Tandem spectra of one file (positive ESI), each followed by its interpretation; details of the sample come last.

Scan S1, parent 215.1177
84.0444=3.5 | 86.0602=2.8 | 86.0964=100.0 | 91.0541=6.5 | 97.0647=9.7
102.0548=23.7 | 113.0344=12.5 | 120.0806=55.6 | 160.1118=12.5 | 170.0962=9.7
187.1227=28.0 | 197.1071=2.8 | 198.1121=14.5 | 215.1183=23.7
Ion formula C13H15N2O+; adduct and structure open. Eluted at 2.2 min.

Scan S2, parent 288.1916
85.0649=3.4 | 86.0601=1.9 | 86.0965=2.0 | 96.0443=2.8 | 102.0549=19.7 "C4H8NO2+"
114.0548=28.4 "C5H8NO2+" | 114.0912=5.0 "C6H12NO+" | 142.0498=39.1 "C6H8NO3+" | 142.0860=1.7 | 159.0764=100.0 "C6H11N2O3+"
199.0534=2.9 | 227.1394=1.5 | 228.1426=2.2 | 243.1338=17.8 "C11H19N2O4+ (C2H7N lost)"
Best ion formula, uncertain: C13H26N3O4+. Eluted at 1.9 min.

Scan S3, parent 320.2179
84.0445=10.2 "C4H6NO+" | 86.0965=14.6 "C5H12N+" | 99.0442=2.5 | 102.0549=27.8 "C4H8NO2+" | 114.0913=11.6 "C6H12NO+"
116.0705=4.2 "C5H10NO2+" | 117.0545=26.9 "C5H9O3+" | 134.0810=100.0 "C5H12NO3+" | 144.0654=14.5 "C6H10NO3+" | 229.1546=11.8 "C11H21N2O3+ (C3H9NO2 lost)"
247.1649=15.0 "C11H23N2O4+ (C3H7NO lost)" | 257.1493=83.9 "C12H21N2O4+ (C2H9NO lost)" | 275.1597=17.8 "C12H23N2O5+ (C2H7N lost)" | 279.1310=2.8
Best ion formula, uncertain: C14H30N3O5+. Eluted at 2.3 min.

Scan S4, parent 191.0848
102.0370=18.2 "C4H8NS+ (C3H7NO2 lost)" | 103.0211=61.6 "C4H7OS+ (C3H8N2O lost)" | 114.0371=14.5 "C5H8NS+ (C2H7NO2 lost)" | 114.0548=100.0 "C5H8NO2+ (C2H7NS lost)" | 120.0476=67.2 "C4H10NOS+ (C3H5NO lost)"
130.0648=15.6 | 131.0690=59.4 | 132.0475=14.0 "C5H10NOS+ (C2H5NO lost)" | 145.0841=48.5 | 149.0741=61.4 "C5H13N2OS+ (C2H2O lost)"
167.9764=15.1 | 173.0790=23.5 | 174.0578=15.6 "C7H12NO2S+ (NH3 lost)" | 191.0841=57.6 "C7H15N2O2S+ precursor"
C7H15N2O2S+; most likely C7H14N2O2S as [M+H]+. No structure assigned. Eluted at 2.4 min.
Candidates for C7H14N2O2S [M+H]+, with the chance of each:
S-[2-(3-aminopropanoylamino)ethyl] ethanethioate, CC(=O)SCCNC(=O)CCN: 0.38
CC(=O)NCCC(=O)SCCN (in silico): 0.04
something else: 0.58

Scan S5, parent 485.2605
84.0444=7.5 "C4H6NO+" | 85.0648=5.6 "C5H9O+" | 86.0600=2.3 | 86.0964=3.5 | 102.0548=85.9 "C4H8NO2+"
114.0548=36.6 "C5H8NO2+" | 114.0912=28.2 "C6H12NO+" | 142.0497=47.4 "C6H8NO3+" | 142.0861=6.6 "C7H12NO2+" | 159.0763=100.0 "C6H11N2O3+"
215.1383=2.9 | 225.1227=1.8 | 243.0737=9.3 | 243.1335=18.9 "C11H19N2O4+"
Best ion formula, uncertain: C22H37N4O8+. Eluted at 2.1 min.

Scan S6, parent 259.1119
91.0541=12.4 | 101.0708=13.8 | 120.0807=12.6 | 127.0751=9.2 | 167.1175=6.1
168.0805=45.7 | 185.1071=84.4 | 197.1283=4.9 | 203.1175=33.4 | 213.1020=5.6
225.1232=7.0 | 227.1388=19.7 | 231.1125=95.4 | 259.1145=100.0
Low-mass fragments fit 127.0751 C7H11O2+, 120.0807 C8H10N+, 101.0708 C4H9N2O+, 91.0541 C7H7+. Eluted at 1.7 min.

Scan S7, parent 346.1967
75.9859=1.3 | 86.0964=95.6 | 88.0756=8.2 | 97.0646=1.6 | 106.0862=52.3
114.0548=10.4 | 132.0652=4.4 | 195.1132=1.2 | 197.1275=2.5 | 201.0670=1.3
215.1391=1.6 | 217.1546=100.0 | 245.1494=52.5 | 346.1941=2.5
Neutral losses: C5H7NO3 to 217.1546. Formula candidates: C15H28N3O6+ 0.54. The first would be C15H27N3O6 as [M+H]+. Under C15H28N3O6+: peaks explained: 245.1494 C11H21N2O4+, 217.1546 C10H21N2O3+, 132.0652 C5H10NO3+, 114.0548 C5H8NO2+, 106.0862 C4H12NO2+, 88.0756 C4H10NO+, 86.0964 C5H12N+. Eluted at 2.4 min.

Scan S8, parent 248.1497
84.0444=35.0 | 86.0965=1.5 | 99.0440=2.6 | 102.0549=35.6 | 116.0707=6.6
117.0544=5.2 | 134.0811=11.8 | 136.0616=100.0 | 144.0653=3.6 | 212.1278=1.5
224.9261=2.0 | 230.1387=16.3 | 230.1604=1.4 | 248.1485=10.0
Best ion formula, uncertain: C11H22NO5+. Eluted at 2.3 min.

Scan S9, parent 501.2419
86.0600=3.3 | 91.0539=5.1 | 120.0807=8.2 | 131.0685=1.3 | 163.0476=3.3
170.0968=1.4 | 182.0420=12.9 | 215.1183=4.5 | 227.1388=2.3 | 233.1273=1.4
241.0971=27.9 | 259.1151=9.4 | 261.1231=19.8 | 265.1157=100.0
Low-mass fragments fit 120.0807 C8H10N+, 91.0539 C7H7+. Formula candidates: C21H38N2NaO10+ 0.08. Eluted at 1.9 min.

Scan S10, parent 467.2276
86.0601=18.8 "C4H8NO+" | 86.0965=6.2 "C5H12N+" | 91.0541=12.0 "C7H7+" | 94.0286=7.7 "C5H4NO+" | 120.0807=39.9 "C8H10N+"
170.0964=3.7 | 187.1228=8.0 "C12H15N2+" | 207.1126=89.4 "C11H15N2O2+" | 215.1179=17.2 "C13H15N2O+" | 227.1391=19.4 "C11H19N2O3+"
233.1289=6.6 "C13H17N2O2+" | 241.0970=60.3 "C14H13N2O2+" | 243.1126=3.3 | 261.1231=100.0 "C14H17N2O3+"
C25H31N4O5+; most likely C25H30N4O5 as [M+H]+. No structure assigned. Eluted at 1.9 min.

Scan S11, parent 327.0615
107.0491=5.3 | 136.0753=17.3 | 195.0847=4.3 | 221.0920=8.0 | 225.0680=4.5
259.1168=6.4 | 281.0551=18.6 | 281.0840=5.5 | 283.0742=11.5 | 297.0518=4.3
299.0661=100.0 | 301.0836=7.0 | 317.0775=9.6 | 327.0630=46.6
Neutral losses: CO to 299.0661, CH2O2 to 281.0551. Low-mass fragments fit 107.0491 C7H7O+. Eluted at 1.8 min.

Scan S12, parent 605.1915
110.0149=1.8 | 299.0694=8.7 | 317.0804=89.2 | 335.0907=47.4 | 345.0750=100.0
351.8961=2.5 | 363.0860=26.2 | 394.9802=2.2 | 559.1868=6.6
Formula candidates: C35H29N2O8+ 0.51; C27H33N4O10S+ 0.16. The first would be C35H28N2O8 as [M+H]+. Under C35H29N2O8+: fragment formulas: 559.1868 C34H27N2O6+, 363.0860 C21H15O6+, 345.0750 C21H13O5+, 335.0907 C20H15O5+, 317.0804 C20H13O4+, 299.0694 C20H11O3+. Eluted at 2.2 min.

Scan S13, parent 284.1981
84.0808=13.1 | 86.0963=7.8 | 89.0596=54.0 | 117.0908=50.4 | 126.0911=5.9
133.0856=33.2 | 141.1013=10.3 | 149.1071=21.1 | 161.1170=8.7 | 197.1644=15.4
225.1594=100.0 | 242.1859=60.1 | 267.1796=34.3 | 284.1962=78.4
Formula candidates: C14H26N3O3+ 0.51. The first would be C14H25N3O3 as [M+H]+. Under C14H26N3O3+: main product ions: 242.1859 C12H24N3O2+, 225.1594 C12H21N2O2+, 197.1644 C11H21N2O+, 161.1170 C8H17O3+, 149.1071 C9H13N2+, 141.1013 C7H13N2O+, 126.0911 C7H12NO+, 117.0908 C6H13O2+, 86.0963 C5H12N+, 84.0808 C5H10N+. Eluted at 2.4 min.

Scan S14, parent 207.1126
80.0495=2.0 "C5H6N+" | 83.0492=1.9 "C5H7O+" | 83.0855=4.5 "C6H11+" | 86.0964=20.4 "C5H12N+" | 89.0598=1.6
94.0286=25.2 "C5H4NO+" | 101.0960=1.0 | 107.0702=1.3 | 112.0758=3.4 "C6H10NO+ (C5H5NO lost)" | 136.1120=1.4 "C9H14N+ (C2HNO2 lost)"
149.0962=1.2 "C10H13O+ (CH2N2O lost)" | 151.0502=2.4 "C7H7N2O2+ (C4H8 lost)" | 179.1179=3.7 "C10H15N2O+ (CO lost)" | 207.1126=100.0 "C11H15N2O2+ precursor"
C11H15N2O2+; most likely C11H14N2O2 as [M+H]+. No structure assigned. Eluted at 2.3 min.
Candidates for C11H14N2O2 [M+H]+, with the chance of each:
CC(C)CC1NC(=O)c2cccn2C1=O: 0.43
CCC(C)C1NC(=O)c2cccn2C1=O (in silico): 0.07
something else: 0.50

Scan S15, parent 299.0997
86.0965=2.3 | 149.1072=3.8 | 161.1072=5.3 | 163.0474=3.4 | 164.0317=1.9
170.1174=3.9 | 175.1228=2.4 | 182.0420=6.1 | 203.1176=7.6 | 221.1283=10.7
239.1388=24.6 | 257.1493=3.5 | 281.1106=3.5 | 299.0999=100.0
Ion formula C14H16N2NaO4+; adduct and structure open. This ion alone may not settle the call. Eluted at 2.4 min.

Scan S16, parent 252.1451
136.0616=100.0 "C5H6N5+" | 164.0930=11.2 "C7H10N5+ (C4H8O2 lost)" | 252.1435=1.5 "C11H18N5O2+ precursor"
Best ion formula, uncertain: C11H18N5O2+. Eluted at 2.1 min.

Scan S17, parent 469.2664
84.0444=9.4 "C4H6NO+" | 86.0601=7.6 "C4H8NO+" | 86.0965=10.2 "C5H12N+" | 102.0549=100.0 "C4H8NO2+" | 114.0549=5.0 "C5H8NO2+"
114.0913=28.3 "C6H12NO+" | 142.0498=5.7 "C6H8NO3+" | 142.0862=9.3 "C7H12NO2+" | 153.1386=3.1 | 159.0762=12.4 "C6H11N2O3+"
181.1332=3.7 | 215.1386=2.9 | 227.1389=35.5 "C11H19N2O3+" | 243.1335=16.1 "C11H19N2O4+"
Best ion formula, uncertain: C22H37N4O7+. Eluted at 2.0 min.

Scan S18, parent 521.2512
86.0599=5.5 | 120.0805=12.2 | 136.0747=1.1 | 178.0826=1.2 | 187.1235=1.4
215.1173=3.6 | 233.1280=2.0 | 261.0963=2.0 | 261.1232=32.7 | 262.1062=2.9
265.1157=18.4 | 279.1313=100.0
Low-mass fragments fit 120.0805 C8H10N+, 86.0599 C4H8NO+. Eluted at 2.3 min.

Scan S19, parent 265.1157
163.0476=12.4 "C6H8N2NaO2+" | 164.0315=2.3 "C6H7NNaO3+" | 181.0578=0.7 | 182.0421=42.6 "C6H9NNaO4+ (C5H9N lost)" | 265.1156=100.0 "C11H18N2NaO4+ precursor"
C11H18N2NaO4+; most likely C11H18N2O4 as [M+Na]+. No structure assigned. This ion alone may not settle the call. Eluted at 1.8 min.

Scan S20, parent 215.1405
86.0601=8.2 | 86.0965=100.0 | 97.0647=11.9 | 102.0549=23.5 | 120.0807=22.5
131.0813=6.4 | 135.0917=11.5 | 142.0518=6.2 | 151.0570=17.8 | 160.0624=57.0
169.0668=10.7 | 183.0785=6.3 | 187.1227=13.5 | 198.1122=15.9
Low-mass fragments fit 131.0813 C5H11N2O2+, 102.0549 C4H8NO2+, 97.0647 C6H9O+, 86.0965 C5H12N+, 86.0601 C4H8NO+. Possible markers: 86.0965 (leucine or isoleucine immonium). Eluted at 2.0 min.

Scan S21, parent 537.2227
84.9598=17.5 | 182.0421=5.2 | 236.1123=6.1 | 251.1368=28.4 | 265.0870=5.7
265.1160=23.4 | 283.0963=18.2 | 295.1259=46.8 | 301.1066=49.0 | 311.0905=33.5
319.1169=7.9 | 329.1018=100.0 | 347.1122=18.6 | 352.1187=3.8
Formula candidates: C29H33N2O8+ 0.32. Eluted at 1.8 min.

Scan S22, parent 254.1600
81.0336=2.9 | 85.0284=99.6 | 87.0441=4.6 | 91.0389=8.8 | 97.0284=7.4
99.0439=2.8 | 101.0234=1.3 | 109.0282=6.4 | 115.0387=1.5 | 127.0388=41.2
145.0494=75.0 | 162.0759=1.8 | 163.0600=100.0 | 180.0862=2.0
C10H24NO6+; most likely C10H20O6 as [M+NH4]+. No structure assigned. Some main peaks are unassigned, so the spectrum may be mixed. Eluted at 2.0 min.

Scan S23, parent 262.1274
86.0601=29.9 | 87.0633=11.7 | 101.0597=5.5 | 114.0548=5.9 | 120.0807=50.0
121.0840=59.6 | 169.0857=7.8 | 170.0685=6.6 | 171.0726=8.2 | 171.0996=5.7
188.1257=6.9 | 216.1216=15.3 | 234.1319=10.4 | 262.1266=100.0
Best ion formula, uncertain: C14H17N2O3+. What was isolated is the M+1 isotope of that ion. Eluted at 1.7 min.

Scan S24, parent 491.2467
163.0476=3.5 | 182.0422=9.8 "C6H9NNaO4+" | 231.0061=10.8 | 247.1062=1.5 | 249.1208=21.1 "C11H18N2NaO3+"
265.1157=100.0 "C11H18N2NaO4+" | 411.1732=1.3
Best ion formula, uncertain: C22H36N4NaO7+. Eluted at 1.9 min.

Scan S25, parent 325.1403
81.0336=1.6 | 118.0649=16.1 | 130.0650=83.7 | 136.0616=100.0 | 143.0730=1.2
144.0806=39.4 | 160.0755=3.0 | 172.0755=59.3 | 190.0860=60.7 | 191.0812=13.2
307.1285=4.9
Low-mass fragments fit 144.0806 C10H10N+, 136.0616 C5H6N5+, 130.0650 C9H8N+, 118.0649 C8H8N+. Possible markers: 136.0616 (protonated adenine), 130.0650 (indole methylene). Formula candidates: C16H17N6O2+ 0.50. Eluted at 2.3 min.

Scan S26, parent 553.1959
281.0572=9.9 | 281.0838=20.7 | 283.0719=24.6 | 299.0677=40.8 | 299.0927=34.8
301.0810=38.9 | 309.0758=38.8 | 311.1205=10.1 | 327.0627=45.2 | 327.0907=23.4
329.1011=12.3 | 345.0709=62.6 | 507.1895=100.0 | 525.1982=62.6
Neutral losses: CH2O2 to 507.1895. Eluted at 1.9 min.

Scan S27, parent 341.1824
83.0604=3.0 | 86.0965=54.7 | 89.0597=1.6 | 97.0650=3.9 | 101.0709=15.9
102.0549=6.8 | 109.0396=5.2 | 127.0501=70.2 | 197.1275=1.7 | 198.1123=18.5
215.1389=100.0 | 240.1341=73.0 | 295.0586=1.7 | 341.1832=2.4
Formula candidates: C15H25N4O5+ 0.58. The first would be C15H24N4O5 as [M+H]+. Under C15H25N4O5+: fragment formulas: 240.1341 C11H18N3O3+, 215.1389 C10H19N2O3+, 198.1123 C10H16NO3+, 127.0501 C5H7N2O2+, 109.0396 C5H5N2O+, 102.0549 C4H8NO2+, 101.0709 C4H9N2O+, 86.0965 C5H12N+. Eluted at 1.8 min.

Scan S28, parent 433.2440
86.0601=5.7 "C4H8NO+" | 86.0965=11.1 "C5H12N+" | 94.0287=5.8 "C5H4NO+" | 151.0498=2.8 | 153.1384=1.9
181.1334=4.1 "C10H17N2O+" | 199.1433=2.1 | 207.1127=100.0 "C11H15N2O2+" | 209.1283=1.2 | 227.1389=49.6 "C11H19N2O3+"
C22H33N4O5+; most likely C22H32N4O5 as [M+H]+. No structure assigned. Eluted at 1.8 min.

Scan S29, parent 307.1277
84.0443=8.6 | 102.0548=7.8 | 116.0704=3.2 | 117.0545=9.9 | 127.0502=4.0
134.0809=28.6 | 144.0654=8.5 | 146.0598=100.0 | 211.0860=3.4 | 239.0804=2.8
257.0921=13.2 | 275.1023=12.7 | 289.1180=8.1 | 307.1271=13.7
Neutral losses: CH4O to 275.1023. Formula candidates: C15H19N2O5+ 0.71. The first would be C15H18N2O5 as [M+H]+. Under C15H19N2O5+: fragments: 289.1180 C15H17N2O4+, 275.1023 C14H15N2O4+, 257.0921 C14H13N2O3+, 146.0598 C9H8NO+, 144.0654 C6H10NO3+, 134.0809 C5H12NO3+, 127.0502 C5H7N2O2+, 117.0545 C5H9O3+, 102.0548 C4H8NO2+, 84.0443 C4H6NO+. Eluted at 2.4 min.

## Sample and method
Instrument: Q Exactive
Sample: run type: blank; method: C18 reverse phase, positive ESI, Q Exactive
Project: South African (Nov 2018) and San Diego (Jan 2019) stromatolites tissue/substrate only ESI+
